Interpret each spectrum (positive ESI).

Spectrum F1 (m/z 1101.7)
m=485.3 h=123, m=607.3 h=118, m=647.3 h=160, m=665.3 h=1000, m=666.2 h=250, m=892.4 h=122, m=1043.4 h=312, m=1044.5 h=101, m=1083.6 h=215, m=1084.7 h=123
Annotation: [M+H]+ of C60H92N8O11; a weak lead is Aureobasidin A, CCC(C)C1NC(=O)C2CCCN2C(=O)C(Cc2ccccc2)N(C)C(=O)C(Cc2ccccc2)NC(=O)C(C(C)C)N(C)C(=O)C(C(C)CC)OC(=O)C(C(C)(C)O)N(C)C(=O)C(CC(C)C)NC(=O)C(C(C)C)N(C)C1=O or something close to it. A better scan would help confirm this. (p = 0.52). Retention 10.2 min. Collision energy 35.
Chance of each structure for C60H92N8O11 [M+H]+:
  Aureobasidin A, CCC(C)C1NC(=O)C2CCCN2C(=O)C(Cc2ccccc2)N(C)C(=O)C(Cc2ccccc2)NC(=O)C(C(C)C)N(C)C(=O)C(C(C)CC)OC(=O)C(C(C)(C)O)N(C)C(=O)C(CC(C)C)NC(=O)C(C(C)C)N(C)C1=O (52%)
  CCC(C)C1OC(=O)C(C(C)(C)O)N(C)C(=O)C(CC(C)C)NC(=O)C(C(C)C)N(C)C(=O)C(CC(C)C)NC(=O)C2CCCN2C(=O)C(Cc2ccccc2)N(C)C(=O)C(Cc2ccccc2)NC(=O)C(C(C)C)N(C)C1=O (4%)
  none of these (44%)

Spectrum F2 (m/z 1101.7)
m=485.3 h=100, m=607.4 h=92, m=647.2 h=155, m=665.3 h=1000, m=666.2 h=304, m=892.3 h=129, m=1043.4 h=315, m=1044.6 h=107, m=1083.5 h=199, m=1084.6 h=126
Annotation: [M+H]+ of C60H92N8O11; a weak lead is Aureobasidin A, CCC(C)C1NC(=O)C2CCCN2C(=O)C(Cc2ccccc2)N(C)C(=O)C(Cc2ccccc2)NC(=O)C(C(C)C)N(C)C(=O)C(C(C)CC)OC(=O)C(C(C)(C)O)N(C)C(=O)C(CC(C)C)NC(=O)C(C(C)C)N(C)C1=O or something close to it. A better scan would help confirm this. (p = 0.52). Retention 10.2 min. Collision energy 35.
Chance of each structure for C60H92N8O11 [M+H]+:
  Aureobasidin A, CCC(C)C1NC(=O)C2CCCN2C(=O)C(Cc2ccccc2)N(C)C(=O)C(Cc2ccccc2)NC(=O)C(C(C)C)N(C)C(=O)C(C(C)CC)OC(=O)C(C(C)(C)O)N(C)C(=O)C(CC(C)C)NC(=O)C(C(C)C)N(C)C1=O (52%)
  CCC(C)C1OC(=O)C(C(C)(C)O)N(C)C(=O)C(CC(C)C)NC(=O)C(C(C)C)N(C)C(=O)C(CC(C)C)NC(=O)C2CCCN2C(=O)C(Cc2ccccc2)N(C)C(=O)C(Cc2ccccc2)NC(=O)C(C(C)C)N(C)C1=O (4%)
  none of these (44%)

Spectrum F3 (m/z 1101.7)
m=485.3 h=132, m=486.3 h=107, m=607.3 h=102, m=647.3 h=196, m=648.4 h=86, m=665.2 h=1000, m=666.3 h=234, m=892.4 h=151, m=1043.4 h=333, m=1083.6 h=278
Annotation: [M+H]+ of C60H92N8O11; a weak lead is Aureobasidin A, CCC(C)C1NC(=O)C2CCCN2C(=O)C(Cc2ccccc2)N(C)C(=O)C(Cc2ccccc2)NC(=O)C(C(C)C)N(C)C(=O)C(C(C)CC)OC(=O)C(C(C)(C)O)N(C)C(=O)C(CC(C)C)NC(=O)C(C(C)C)N(C)C1=O or something close to it. A better scan would help confirm this. (p = 0.52). Retention 10.2 min. Collision energy 35.
Chance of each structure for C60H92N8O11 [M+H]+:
  Aureobasidin A, CCC(C)C1NC(=O)C2CCCN2C(=O)C(Cc2ccccc2)N(C)C(=O)C(Cc2ccccc2)NC(=O)C(C(C)C)N(C)C(=O)C(C(C)CC)OC(=O)C(C(C)(C)O)N(C)C(=O)C(CC(C)C)NC(=O)C(C(C)C)N(C)C1=O (52%)
  CCC(C)C1OC(=O)C(C(C)(C)O)N(C)C(=O)C(CC(C)C)NC(=O)C(C(C)C)N(C)C(=O)C(CC(C)C)NC(=O)C2CCCN2C(=O)C(Cc2ccccc2)N(C)C(=O)C(Cc2ccccc2)NC(=O)C(C(C)C)N(C)C1=O (4%)
  none of these (44%)

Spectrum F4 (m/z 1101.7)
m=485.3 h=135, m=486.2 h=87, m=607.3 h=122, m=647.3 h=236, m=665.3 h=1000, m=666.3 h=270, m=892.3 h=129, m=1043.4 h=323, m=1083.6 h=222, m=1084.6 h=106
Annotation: [M+H]+ of C60H92N8O11; a weak lead is Aureobasidin A, CCC(C)C1NC(=O)C2CCCN2C(=O)C(Cc2ccccc2)N(C)C(=O)C(Cc2ccccc2)NC(=O)C(C(C)C)N(C)C(=O)C(C(C)CC)OC(=O)C(C(C)(C)O)N(C)C(=O)C(CC(C)C)NC(=O)C(C(C)C)N(C)C1=O or something close to it. A better scan would help confirm this. (p = 0.52). Retention 10.2 min. Collision energy 35.
Chance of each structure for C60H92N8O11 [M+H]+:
  Aureobasidin A, CCC(C)C1NC(=O)C2CCCN2C(=O)C(Cc2ccccc2)N(C)C(=O)C(Cc2ccccc2)NC(=O)C(C(C)C)N(C)C(=O)C(C(C)CC)OC(=O)C(C(C)(C)O)N(C)C(=O)C(CC(C)C)NC(=O)C(C(C)C)N(C)C1=O (52%)
  CCC(C)C1OC(=O)C(C(C)(C)O)N(C)C(=O)C(CC(C)C)NC(=O)C(C(C)C)N(C)C(=O)C(CC(C)C)NC(=O)C2CCCN2C(=O)C(Cc2ccccc2)N(C)C(=O)C(Cc2ccccc2)NC(=O)C(C(C)C)N(C)C1=O (4%)
  none of these (44%)

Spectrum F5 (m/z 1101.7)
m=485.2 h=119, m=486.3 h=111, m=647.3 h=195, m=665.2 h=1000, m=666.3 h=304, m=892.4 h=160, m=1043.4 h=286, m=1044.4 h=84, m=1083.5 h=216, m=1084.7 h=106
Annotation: [M+H]+ of C60H92N8O11; a weak lead is Aureobasidin A, CCC(C)C1NC(=O)C2CCCN2C(=O)C(Cc2ccccc2)N(C)C(=O)C(Cc2ccccc2)NC(=O)C(C(C)C)N(C)C(=O)C(C(C)CC)OC(=O)C(C(C)(C)O)N(C)C(=O)C(CC(C)C)NC(=O)C(C(C)C)N(C)C1=O or something close to it. A better scan would help confirm this. (p = 0.52). Retention 10.2 min. Collision energy 35.
Chance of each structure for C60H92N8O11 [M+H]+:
  Aureobasidin A, CCC(C)C1NC(=O)C2CCCN2C(=O)C(Cc2ccccc2)N(C)C(=O)C(Cc2ccccc2)NC(=O)C(C(C)C)N(C)C(=O)C(C(C)CC)OC(=O)C(C(C)(C)O)N(C)C(=O)C(CC(C)C)NC(=O)C(C(C)C)N(C)C1=O (52%)
  CCC(C)C1OC(=O)C(C(C)(C)O)N(C)C(=O)C(CC(C)C)NC(=O)C(C(C)C)N(C)C(=O)C(CC(C)C)NC(=O)C2CCCN2C(=O)C(Cc2ccccc2)N(C)C(=O)C(Cc2ccccc2)NC(=O)C(C(C)C)N(C)C1=O (4%)
  none of these (44%)

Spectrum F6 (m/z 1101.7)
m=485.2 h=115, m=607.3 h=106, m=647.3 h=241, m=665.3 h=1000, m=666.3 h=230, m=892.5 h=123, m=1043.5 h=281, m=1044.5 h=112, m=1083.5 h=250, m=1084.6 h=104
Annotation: [M+H]+ of C60H92N8O11; a weak lead is Aureobasidin A, CCC(C)C1NC(=O)C2CCCN2C(=O)C(Cc2ccccc2)N(C)C(=O)C(Cc2ccccc2)NC(=O)C(C(C)C)N(C)C(=O)C(C(C)CC)OC(=O)C(C(C)(C)O)N(C)C(=O)C(CC(C)C)NC(=O)C(C(C)C)N(C)C1=O or something close to it. A better scan would help confirm this. (p = 0.52). Retention 10.2 min. Collision energy 35.
Chance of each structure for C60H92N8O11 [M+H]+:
  Aureobasidin A, CCC(C)C1NC(=O)C2CCCN2C(=O)C(Cc2ccccc2)N(C)C(=O)C(Cc2ccccc2)NC(=O)C(C(C)C)N(C)C(=O)C(C(C)CC)OC(=O)C(C(C)(C)O)N(C)C(=O)C(CC(C)C)NC(=O)C(C(C)C)N(C)C1=O (52%)
  CCC(C)C1OC(=O)C(C(C)(C)O)N(C)C(=O)C(CC(C)C)NC(=O)C(C(C)C)N(C)C(=O)C(CC(C)C)NC(=O)C2CCCN2C(=O)C(Cc2ccccc2)N(C)C(=O)C(Cc2ccccc2)NC(=O)C(C(C)C)N(C)C1=O (4%)
  none of these (44%)

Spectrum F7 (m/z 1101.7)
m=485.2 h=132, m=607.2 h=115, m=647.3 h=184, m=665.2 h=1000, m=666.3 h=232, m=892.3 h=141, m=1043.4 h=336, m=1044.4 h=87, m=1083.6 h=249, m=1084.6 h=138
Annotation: [M+H]+ of C60H92N8O11; a weak lead is Aureobasidin A, CCC(C)C1NC(=O)C2CCCN2C(=O)C(Cc2ccccc2)N(C)C(=O)C(Cc2ccccc2)NC(=O)C(C(C)C)N(C)C(=O)C(C(C)CC)OC(=O)C(C(C)(C)O)N(C)C(=O)C(CC(C)C)NC(=O)C(C(C)C)N(C)C1=O or something close to it. A better scan would help confirm this. (p = 0.52). Retention 10.3 min. Collision energy 35.
Chance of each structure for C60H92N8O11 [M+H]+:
  Aureobasidin A, CCC(C)C1NC(=O)C2CCCN2C(=O)C(Cc2ccccc2)N(C)C(=O)C(Cc2ccccc2)NC(=O)C(C(C)C)N(C)C(=O)C(C(C)CC)OC(=O)C(C(C)(C)O)N(C)C(=O)C(CC(C)C)NC(=O)C(C(C)C)N(C)C1=O (52%)
  CCC(C)C1OC(=O)C(C(C)(C)O)N(C)C(=O)C(CC(C)C)NC(=O)C(C(C)C)N(C)C(=O)C(CC(C)C)NC(=O)C2CCCN2C(=O)C(Cc2ccccc2)N(C)C(=O)C(Cc2ccccc2)NC(=O)C(C(C)C)N(C)C1=O (4%)
  none of these (44%)

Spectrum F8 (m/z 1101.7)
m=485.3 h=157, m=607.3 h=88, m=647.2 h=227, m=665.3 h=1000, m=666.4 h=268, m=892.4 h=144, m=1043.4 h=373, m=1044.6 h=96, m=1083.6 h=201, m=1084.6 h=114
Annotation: [M+H]+ of C60H92N8O11; a weak lead is Aureobasidin A, CCC(C)C1NC(=O)C2CCCN2C(=O)C(Cc2ccccc2)N(C)C(=O)C(Cc2ccccc2)NC(=O)C(C(C)C)N(C)C(=O)C(C(C)CC)OC(=O)C(C(C)(C)O)N(C)C(=O)C(CC(C)C)NC(=O)C(C(C)C)N(C)C1=O or something close to it. A better scan would help confirm this. (p = 0.52). Retention 10.3 min. Collision energy 35.
Chance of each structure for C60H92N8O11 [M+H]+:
  Aureobasidin A, CCC(C)C1NC(=O)C2CCCN2C(=O)C(Cc2ccccc2)N(C)C(=O)C(Cc2ccccc2)NC(=O)C(C(C)C)N(C)C(=O)C(C(C)CC)OC(=O)C(C(C)(C)O)N(C)C(=O)C(CC(C)C)NC(=O)C(C(C)C)N(C)C1=O (52%)
  CCC(C)C1OC(=O)C(C(C)(C)O)N(C)C(=O)C(CC(C)C)NC(=O)C(C(C)C)N(C)C(=O)C(CC(C)C)NC(=O)C2CCCN2C(=O)C(Cc2ccccc2)N(C)C(=O)C(Cc2ccccc2)NC(=O)C(C(C)C)N(C)C1=O (4%)
  none of these (44%)

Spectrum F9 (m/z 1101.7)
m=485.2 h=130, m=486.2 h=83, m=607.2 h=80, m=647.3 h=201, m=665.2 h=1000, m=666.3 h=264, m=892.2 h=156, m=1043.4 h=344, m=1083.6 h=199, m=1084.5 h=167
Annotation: [M+H]+ of C60H92N8O11; a weak lead is Aureobasidin A, CCC(C)C1NC(=O)C2CCCN2C(=O)C(Cc2ccccc2)N(C)C(=O)C(Cc2ccccc2)NC(=O)C(C(C)C)N(C)C(=O)C(C(C)CC)OC(=O)C(C(C)(C)O)N(C)C(=O)C(CC(C)C)NC(=O)C(C(C)C)N(C)C1=O or something close to it. A better scan would help confirm this. (p = 0.66). Retention 10.3 min. Collision energy 35.
Chance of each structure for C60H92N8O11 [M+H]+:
  Aureobasidin A, CCC(C)C1NC(=O)C2CCCN2C(=O)C(Cc2ccccc2)N(C)C(=O)C(Cc2ccccc2)NC(=O)C(C(C)C)N(C)C(=O)C(C(C)CC)OC(=O)C(C(C)(C)O)N(C)C(=O)C(CC(C)C)NC(=O)C(C(C)C)N(C)C1=O (35%)
  CCC(C)C1OC(=O)C(C(C)(C)O)N(C)C(=O)C(CC(C)C)NC(=O)C(C(C)C)N(C)C(=O)C(CC(C)C)NC(=O)C2CCCN2C(=O)C(Cc2ccccc2)N(C)C(=O)C(Cc2ccccc2)NC(=O)C(C(C)C)N(C)C1=O (3%)
  none of these (62%)

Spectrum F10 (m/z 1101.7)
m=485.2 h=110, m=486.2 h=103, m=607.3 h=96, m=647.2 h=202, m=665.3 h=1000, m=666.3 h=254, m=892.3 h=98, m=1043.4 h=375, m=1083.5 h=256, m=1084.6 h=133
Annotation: [M+H]+ of C60H92N8O11; a weak lead is Aureobasidin A, CCC(C)C1NC(=O)C2CCCN2C(=O)C(Cc2ccccc2)N(C)C(=O)C(Cc2ccccc2)NC(=O)C(C(C)C)N(C)C(=O)C(C(C)CC)OC(=O)C(C(C)(C)O)N(C)C(=O)C(CC(C)C)NC(=O)C(C(C)C)N(C)C1=O or something close to it. A better scan would help confirm this. (p = 0.52). Retention 10.3 min. Collision energy 35.
Chance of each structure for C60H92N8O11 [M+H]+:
  Aureobasidin A, CCC(C)C1NC(=O)C2CCCN2C(=O)C(Cc2ccccc2)N(C)C(=O)C(Cc2ccccc2)NC(=O)C(C(C)C)N(C)C(=O)C(C(C)CC)OC(=O)C(C(C)(C)O)N(C)C(=O)C(CC(C)C)NC(=O)C(C(C)C)N(C)C1=O (52%)
  CCC(C)C1OC(=O)C(C(C)(C)O)N(C)C(=O)C(CC(C)C)NC(=O)C(C(C)C)N(C)C(=O)C(CC(C)C)NC(=O)C2CCCN2C(=O)C(Cc2ccccc2)N(C)C(=O)C(Cc2ccccc2)NC(=O)C(C(C)C)N(C)C1=O (4%)
  none of these (44%)

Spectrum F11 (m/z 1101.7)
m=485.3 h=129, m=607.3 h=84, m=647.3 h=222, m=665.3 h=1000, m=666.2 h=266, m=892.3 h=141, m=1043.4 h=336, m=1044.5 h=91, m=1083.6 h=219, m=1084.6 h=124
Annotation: [M+H]+ of C60H92N8O11; a weak lead is Aureobasidin A, CCC(C)C1NC(=O)C2CCCN2C(=O)C(Cc2ccccc2)N(C)C(=O)C(Cc2ccccc2)NC(=O)C(C(C)C)N(C)C(=O)C(C(C)CC)OC(=O)C(C(C)(C)O)N(C)C(=O)C(CC(C)C)NC(=O)C(C(C)C)N(C)C1=O or something close to it. A better scan would help confirm this. (p = 0.52). Retention 10.3 min. Collision energy 35.
Chance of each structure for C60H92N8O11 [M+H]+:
  Aureobasidin A, CCC(C)C1NC(=O)C2CCCN2C(=O)C(Cc2ccccc2)N(C)C(=O)C(Cc2ccccc2)NC(=O)C(C(C)C)N(C)C(=O)C(C(C)CC)OC(=O)C(C(C)(C)O)N(C)C(=O)C(CC(C)C)NC(=O)C(C(C)C)N(C)C1=O (52%)
  CCC(C)C1OC(=O)C(C(C)(C)O)N(C)C(=O)C(CC(C)C)NC(=O)C(C(C)C)N(C)C(=O)C(CC(C)C)NC(=O)C2CCCN2C(=O)C(Cc2ccccc2)N(C)C(=O)C(Cc2ccccc2)NC(=O)C(C(C)C)N(C)C1=O (4%)
  none of these (44%)

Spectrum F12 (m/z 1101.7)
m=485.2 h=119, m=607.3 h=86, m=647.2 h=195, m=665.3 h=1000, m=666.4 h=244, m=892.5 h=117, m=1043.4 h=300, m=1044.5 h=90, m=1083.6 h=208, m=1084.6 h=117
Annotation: [M+H]+ of C60H92N8O11; a weak lead is Aureobasidin A, CCC(C)C1NC(=O)C2CCCN2C(=O)C(Cc2ccccc2)N(C)C(=O)C(Cc2ccccc2)NC(=O)C(C(C)C)N(C)C(=O)C(C(C)CC)OC(=O)C(C(C)(C)O)N(C)C(=O)C(CC(C)C)NC(=O)C(C(C)C)N(C)C1=O or something close to it. A better scan would help confirm this. (p = 0.52). Retention 10.3 min. Collision energy 35.
Chance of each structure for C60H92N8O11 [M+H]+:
  Aureobasidin A, CCC(C)C1NC(=O)C2CCCN2C(=O)C(Cc2ccccc2)N(C)C(=O)C(Cc2ccccc2)NC(=O)C(C(C)C)N(C)C(=O)C(C(C)CC)OC(=O)C(C(C)(C)O)N(C)C(=O)C(CC(C)C)NC(=O)C(C(C)C)N(C)C1=O (52%)
  CCC(C)C1OC(=O)C(C(C)(C)O)N(C)C(=O)C(CC(C)C)NC(=O)C(C(C)C)N(C)C(=O)C(CC(C)C)NC(=O)C2CCCN2C(=O)C(Cc2ccccc2)N(C)C(=O)C(Cc2ccccc2)NC(=O)C(C(C)C)N(C)C1=O (4%)
  none of these (44%)

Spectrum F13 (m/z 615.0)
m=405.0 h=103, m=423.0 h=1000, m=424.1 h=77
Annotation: Reads as inorganic or metal-containing ion. A better scan would help confirm this. (p = 0.78). Retention 10.6 min. Collision energy 35.

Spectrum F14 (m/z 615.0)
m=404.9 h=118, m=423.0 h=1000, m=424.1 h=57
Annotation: Reads as inorganic or metal-containing ion. A better scan would help confirm this. (p = 0.78). Retention 10.7 min. Collision energy 35.

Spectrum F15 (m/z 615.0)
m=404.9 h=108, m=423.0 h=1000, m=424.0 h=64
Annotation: Reads as inorganic or metal-containing ion. A better scan would help confirm this. (p = 0.78). Retention 10.7 min. Collision energy 35.

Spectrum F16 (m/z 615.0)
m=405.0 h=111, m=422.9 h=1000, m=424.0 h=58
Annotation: Reads as inorganic or metal-containing ion. A better scan would help confirm this. (p = 0.78). Retention 10.7 min. Collision energy 35.

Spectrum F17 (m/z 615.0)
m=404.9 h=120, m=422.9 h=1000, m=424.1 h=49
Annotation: Reads as inorganic or metal-containing ion. A better scan would help confirm this. (p = 0.78). Retention 10.7 min. Collision energy 35.

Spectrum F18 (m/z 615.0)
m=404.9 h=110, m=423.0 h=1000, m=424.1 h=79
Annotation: Reads as inorganic or metal-containing ion. A better scan would help confirm this. (p = 0.78). Retention 10.8 min. Collision energy 35.

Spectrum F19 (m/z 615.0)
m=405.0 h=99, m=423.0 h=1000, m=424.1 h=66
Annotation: Reads as inorganic or metal-containing ion. A better scan would help confirm this. (p = 0.78). Retention 10.8 min. Collision energy 35.

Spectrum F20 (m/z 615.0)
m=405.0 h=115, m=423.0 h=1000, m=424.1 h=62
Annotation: Reads as inorganic or metal-containing ion. A better scan would help confirm this. (p = 0.78). Retention 10.8 min. Collision energy 35.

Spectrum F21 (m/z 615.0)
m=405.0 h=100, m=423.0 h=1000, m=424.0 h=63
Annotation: Reads as inorganic or metal-containing ion. A better scan would help confirm this. (p = 0.78). Retention 10.8 min. Collision energy 35.

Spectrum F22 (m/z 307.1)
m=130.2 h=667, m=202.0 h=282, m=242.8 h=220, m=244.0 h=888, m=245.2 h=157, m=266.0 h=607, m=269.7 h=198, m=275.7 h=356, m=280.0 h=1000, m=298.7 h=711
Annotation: Reads as multiply charged ion. This ion alone may not settle the call. (p = 0.90). Retention 11.2 min. Collision energy 35.

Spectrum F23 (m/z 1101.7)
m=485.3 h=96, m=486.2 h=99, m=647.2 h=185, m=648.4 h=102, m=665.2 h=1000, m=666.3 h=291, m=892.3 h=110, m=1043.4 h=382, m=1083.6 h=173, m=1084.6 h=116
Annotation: [M+H]+ of C60H92N8O11; a weak lead is Aureobasidin A, CCC(C)C1NC(=O)C2CCCN2C(=O)C(Cc2ccccc2)N(C)C(=O)C(Cc2ccccc2)NC(=O)C(C(C)C)N(C)C(=O)C(C(C)CC)OC(=O)C(C(C)(C)O)N(C)C(=O)C(CC(C)C)NC(=O)C(C(C)C)N(C)C1=O or something close to it. A better scan would help confirm this. (p = 0.52). Retention 11.8 min. Collision energy 35.
Chance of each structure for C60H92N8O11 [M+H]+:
  Aureobasidin A, CCC(C)C1NC(=O)C2CCCN2C(=O)C(Cc2ccccc2)N(C)C(=O)C(Cc2ccccc2)NC(=O)C(C(C)C)N(C)C(=O)C(C(C)CC)OC(=O)C(C(C)(C)O)N(C)C(=O)C(CC(C)C)NC(=O)C(C(C)C)N(C)C1=O (52%)
  CCC(C)C1OC(=O)C(C(C)(C)O)N(C)C(=O)C(CC(C)C)NC(=O)C(C(C)C)N(C)C(=O)C(CC(C)C)NC(=O)C2CCCN2C(=O)C(Cc2ccccc2)N(C)C(=O)C(Cc2ccccc2)NC(=O)C(C(C)C)N(C)C1=O (4%)
  none of these (44%)

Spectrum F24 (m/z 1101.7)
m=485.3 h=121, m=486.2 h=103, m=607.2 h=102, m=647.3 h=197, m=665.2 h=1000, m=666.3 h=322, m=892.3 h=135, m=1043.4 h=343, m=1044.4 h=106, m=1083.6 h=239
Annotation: [M+H]+ of C60H92N8O11; a weak lead is Aureobasidin A, CCC(C)C1NC(=O)C2CCCN2C(=O)C(Cc2ccccc2)N(C)C(=O)C(Cc2ccccc2)NC(=O)C(C(C)C)N(C)C(=O)C(C(C)CC)OC(=O)C(C(C)(C)O)N(C)C(=O)C(CC(C)C)NC(=O)C(C(C)C)N(C)C1=O or something close to it. A better scan would help confirm this. (p = 0.52). Retention 11.8 min. Collision energy 35.
Chance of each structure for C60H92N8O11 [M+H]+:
  Aureobasidin A, CCC(C)C1NC(=O)C2CCCN2C(=O)C(Cc2ccccc2)N(C)C(=O)C(Cc2ccccc2)NC(=O)C(C(C)C)N(C)C(=O)C(C(C)CC)OC(=O)C(C(C)(C)O)N(C)C(=O)C(CC(C)C)NC(=O)C(C(C)C)N(C)C1=O (52%)
  CCC(C)C1OC(=O)C(C(C)(C)O)N(C)C(=O)C(CC(C)C)NC(=O)C(C(C)C)N(C)C(=O)C(CC(C)C)NC(=O)C2CCCN2C(=O)C(Cc2ccccc2)N(C)C(=O)C(Cc2ccccc2)NC(=O)C(C(C)C)N(C)C1=O (4%)
  none of these (44%)

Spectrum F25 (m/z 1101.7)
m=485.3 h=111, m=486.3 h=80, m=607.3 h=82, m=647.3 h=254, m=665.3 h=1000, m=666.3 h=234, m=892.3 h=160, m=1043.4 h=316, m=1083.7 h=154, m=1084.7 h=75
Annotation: [M+H]+ of C60H92N8O11; a weak lead is Aureobasidin A, CCC(C)C1NC(=O)C2CCCN2C(=O)C(Cc2ccccc2)N(C)C(=O)C(Cc2ccccc2)NC(=O)C(C(C)C)N(C)C(=O)C(C(C)CC)OC(=O)C(C(C)(C)O)N(C)C(=O)C(CC(C)C)NC(=O)C(C(C)C)N(C)C1=O or something close to it. A better scan would help confirm this. (p = 0.52). Retention 11.8 min. Collision energy 35.
Chance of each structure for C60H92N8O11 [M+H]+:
  Aureobasidin A, CCC(C)C1NC(=O)C2CCCN2C(=O)C(Cc2ccccc2)N(C)C(=O)C(Cc2ccccc2)NC(=O)C(C(C)C)N(C)C(=O)C(C(C)CC)OC(=O)C(C(C)(C)O)N(C)C(=O)C(CC(C)C)NC(=O)C(C(C)C)N(C)C1=O (52%)
  CCC(C)C1OC(=O)C(C(C)(C)O)N(C)C(=O)C(CC(C)C)NC(=O)C(C(C)C)N(C)C(=O)C(CC(C)C)NC(=O)C2CCCN2C(=O)C(Cc2ccccc2)N(C)C(=O)C(Cc2ccccc2)NC(=O)C(C(C)C)N(C)C1=O (4%)
  none of these (44%)

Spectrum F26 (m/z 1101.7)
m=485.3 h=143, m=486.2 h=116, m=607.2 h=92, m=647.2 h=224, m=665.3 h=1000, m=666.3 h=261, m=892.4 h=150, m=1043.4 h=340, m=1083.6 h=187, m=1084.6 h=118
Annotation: [M+H]+ of C60H92N8O11; a weak lead is Aureobasidin A, CCC(C)C1NC(=O)C2CCCN2C(=O)C(Cc2ccccc2)N(C)C(=O)C(Cc2ccccc2)NC(=O)C(C(C)C)N(C)C(=O)C(C(C)CC)OC(=O)C(C(C)(C)O)N(C)C(=O)C(CC(C)C)NC(=O)C(C(C)C)N(C)C1=O or something close to it. A better scan would help confirm this. (p = 0.52). Retention 11.9 min. Collision energy 35.
Chance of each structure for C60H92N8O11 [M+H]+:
  Aureobasidin A, CCC(C)C1NC(=O)C2CCCN2C(=O)C(Cc2ccccc2)N(C)C(=O)C(Cc2ccccc2)NC(=O)C(C(C)C)N(C)C(=O)C(C(C)CC)OC(=O)C(C(C)(C)O)N(C)C(=O)C(CC(C)C)NC(=O)C(C(C)C)N(C)C1=O (52%)
  CCC(C)C1OC(=O)C(C(C)(C)O)N(C)C(=O)C(CC(C)C)NC(=O)C(C(C)C)N(C)C(=O)C(CC(C)C)NC(=O)C2CCCN2C(=O)C(Cc2ccccc2)N(C)C(=O)C(Cc2ccccc2)NC(=O)C(C(C)C)N(C)C1=O (4%)
  none of these (44%)

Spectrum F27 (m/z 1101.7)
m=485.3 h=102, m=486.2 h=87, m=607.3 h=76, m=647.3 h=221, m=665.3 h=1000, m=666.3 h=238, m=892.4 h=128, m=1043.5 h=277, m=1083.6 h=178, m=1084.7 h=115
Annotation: [M+H]+ of C60H92N8O11; a weak lead is Aureobasidin A, CCC(C)C1NC(=O)C2CCCN2C(=O)C(Cc2ccccc2)N(C)C(=O)C(Cc2ccccc2)NC(=O)C(C(C)C)N(C)C(=O)C(C(C)CC)OC(=O)C(C(C)(C)O)N(C)C(=O)C(CC(C)C)NC(=O)C(C(C)C)N(C)C1=O or something close to it. A better scan would help confirm this. (p = 0.52). Retention 11.9 min. Collision energy 35.
Chance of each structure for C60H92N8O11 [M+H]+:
  Aureobasidin A, CCC(C)C1NC(=O)C2CCCN2C(=O)C(Cc2ccccc2)N(C)C(=O)C(Cc2ccccc2)NC(=O)C(C(C)C)N(C)C(=O)C(C(C)CC)OC(=O)C(C(C)(C)O)N(C)C(=O)C(CC(C)C)NC(=O)C(C(C)C)N(C)C1=O (52%)
  CCC(C)C1OC(=O)C(C(C)(C)O)N(C)C(=O)C(CC(C)C)NC(=O)C(C(C)C)N(C)C(=O)C(CC(C)C)NC(=O)C2CCCN2C(=O)C(Cc2ccccc2)N(C)C(=O)C(Cc2ccccc2)NC(=O)C(C(C)C)N(C)C1=O (4%)
  none of these (44%)

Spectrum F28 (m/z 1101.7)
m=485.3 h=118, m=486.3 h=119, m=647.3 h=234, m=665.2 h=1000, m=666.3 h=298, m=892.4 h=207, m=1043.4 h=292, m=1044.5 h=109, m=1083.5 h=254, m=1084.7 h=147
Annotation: [M+H]+ of C60H92N8O11; a weak lead is Aureobasidin A, CCC(C)C1NC(=O)C2CCCN2C(=O)C(Cc2ccccc2)N(C)C(=O)C(Cc2ccccc2)NC(=O)C(C(C)C)N(C)C(=O)C(C(C)CC)OC(=O)C(C(C)(C)O)N(C)C(=O)C(CC(C)C)NC(=O)C(C(C)C)N(C)C1=O or something close to it. A better scan would help confirm this. (p = 0.52). Retention 11.9 min. Collision energy 35.
Chance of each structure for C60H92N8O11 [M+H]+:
  Aureobasidin A, CCC(C)C1NC(=O)C2CCCN2C(=O)C(Cc2ccccc2)N(C)C(=O)C(Cc2ccccc2)NC(=O)C(C(C)C)N(C)C(=O)C(C(C)CC)OC(=O)C(C(C)(C)O)N(C)C(=O)C(CC(C)C)NC(=O)C(C(C)C)N(C)C1=O (52%)
  CCC(C)C1OC(=O)C(C(C)(C)O)N(C)C(=O)C(CC(C)C)NC(=O)C(C(C)C)N(C)C(=O)C(CC(C)C)NC(=O)C2CCCN2C(=O)C(Cc2ccccc2)N(C)C(=O)C(Cc2ccccc2)NC(=O)C(C(C)C)N(C)C1=O (4%)
  none of these (44%)

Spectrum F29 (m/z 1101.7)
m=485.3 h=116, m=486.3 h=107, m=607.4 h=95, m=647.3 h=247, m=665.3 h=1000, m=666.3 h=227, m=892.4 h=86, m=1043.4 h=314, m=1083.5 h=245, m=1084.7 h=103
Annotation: [M+H]+ of C60H92N8O11; a weak lead is Aureobasidin A, CCC(C)C1NC(=O)C2CCCN2C(=O)C(Cc2ccccc2)N(C)C(=O)C(Cc2ccccc2)NC(=O)C(C(C)C)N(C)C(=O)C(C(C)CC)OC(=O)C(C(C)(C)O)N(C)C(=O)C(CC(C)C)NC(=O)C(C(C)C)N(C)C1=O or something close to it. A better scan would help confirm this. (p = 0.52). Retention 11.9 min. Collision energy 35.
Chance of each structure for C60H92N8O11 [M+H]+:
  Aureobasidin A, CCC(C)C1NC(=O)C2CCCN2C(=O)C(Cc2ccccc2)N(C)C(=O)C(Cc2ccccc2)NC(=O)C(C(C)C)N(C)C(=O)C(C(C)CC)OC(=O)C(C(C)(C)O)N(C)C(=O)C(CC(C)C)NC(=O)C(C(C)C)N(C)C1=O (52%)
  CCC(C)C1OC(=O)C(C(C)(C)O)N(C)C(=O)C(CC(C)C)NC(=O)C(C(C)C)N(C)C(=O)C(CC(C)C)NC(=O)C2CCCN2C(=O)C(Cc2ccccc2)N(C)C(=O)C(Cc2ccccc2)NC(=O)C(C(C)C)N(C)C1=O (4%)
  none of these (44%)

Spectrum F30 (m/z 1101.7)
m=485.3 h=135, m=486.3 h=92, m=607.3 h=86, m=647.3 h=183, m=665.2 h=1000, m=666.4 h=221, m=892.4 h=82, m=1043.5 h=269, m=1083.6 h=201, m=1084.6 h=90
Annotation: [M+H]+ of C60H92N8O11; a weak lead is Aureobasidin A, CCC(C)C1NC(=O)C2CCCN2C(=O)C(Cc2ccccc2)N(C)C(=O)C(Cc2ccccc2)NC(=O)C(C(C)C)N(C)C(=O)C(C(C)CC)OC(=O)C(C(C)(C)O)N(C)C(=O)C(CC(C)C)NC(=O)C(C(C)C)N(C)C1=O or something close to it. A better scan would help confirm this. (p = 0.52). Retention 11.9 min. Collision energy 35.
Chance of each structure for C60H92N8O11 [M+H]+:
  Aureobasidin A, CCC(C)C1NC(=O)C2CCCN2C(=O)C(Cc2ccccc2)N(C)C(=O)C(Cc2ccccc2)NC(=O)C(C(C)C)N(C)C(=O)C(C(C)CC)OC(=O)C(C(C)(C)O)N(C)C(=O)C(CC(C)C)NC(=O)C(C(C)C)N(C)C1=O (52%)
  CCC(C)C1OC(=O)C(C(C)(C)O)N(C)C(=O)C(CC(C)C)NC(=O)C(C(C)C)N(C)C(=O)C(CC(C)C)NC(=O)C2CCCN2C(=O)C(Cc2ccccc2)N(C)C(=O)C(Cc2ccccc2)NC(=O)C(C(C)C)N(C)C1=O (4%)
  none of these (44%)

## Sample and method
Listed for the study as a whole: Arabidopsis thaliana, blank sample
Mass spectrometer: LTQ-FT (Thermo Fisher Scientific)
Sample metadata: genotype: wild-type; organism: Arabidopsis thaliana; tissue: leaf; ecotype: Col-0
Dataset: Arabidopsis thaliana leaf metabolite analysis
